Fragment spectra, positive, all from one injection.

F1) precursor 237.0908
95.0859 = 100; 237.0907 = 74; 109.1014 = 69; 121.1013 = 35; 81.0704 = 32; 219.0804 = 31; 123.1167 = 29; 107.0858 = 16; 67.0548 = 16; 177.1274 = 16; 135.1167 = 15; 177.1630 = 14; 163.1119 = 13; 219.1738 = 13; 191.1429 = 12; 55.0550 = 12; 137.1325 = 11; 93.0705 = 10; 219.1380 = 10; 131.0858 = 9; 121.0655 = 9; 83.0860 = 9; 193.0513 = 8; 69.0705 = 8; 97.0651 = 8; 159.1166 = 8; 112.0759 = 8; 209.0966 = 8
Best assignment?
Composition C16H13O2+; not identified further. RT 193 s.

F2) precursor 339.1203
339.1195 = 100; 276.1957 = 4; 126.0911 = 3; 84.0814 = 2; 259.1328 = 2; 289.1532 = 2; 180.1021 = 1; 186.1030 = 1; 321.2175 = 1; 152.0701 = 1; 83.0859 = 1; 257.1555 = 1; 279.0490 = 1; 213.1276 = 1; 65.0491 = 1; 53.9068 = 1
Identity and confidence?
Fragments with one fitting formula: 126.0911 C7H12NO+, 83.0859 C6H11+. RT 194 s.

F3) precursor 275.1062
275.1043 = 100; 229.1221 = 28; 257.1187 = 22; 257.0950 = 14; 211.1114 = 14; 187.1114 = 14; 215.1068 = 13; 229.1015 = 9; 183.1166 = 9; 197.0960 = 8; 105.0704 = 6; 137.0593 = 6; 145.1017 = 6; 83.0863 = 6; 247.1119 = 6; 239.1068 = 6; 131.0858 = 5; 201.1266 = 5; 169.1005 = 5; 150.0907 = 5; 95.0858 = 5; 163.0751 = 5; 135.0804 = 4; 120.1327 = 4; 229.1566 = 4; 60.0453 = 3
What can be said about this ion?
Likely calcium adduct ion: CaC10H22N3OCl+. Estimated probability 0.53. RT 193 s.

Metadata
Organism: Rattus norvegicus
Acquired on: Q Exactive
Run details: extract: methanol-water methanol-water (1:1); material: feces; latitude and longitude as deposited: 42.06 N, 87.67 W; method: C18 reverse phase, positive mode, Q Exactive; time: time point 2; treatment: control diet; strain: Sprague Dawley
Study: ONR Primary - Stool and Plasma
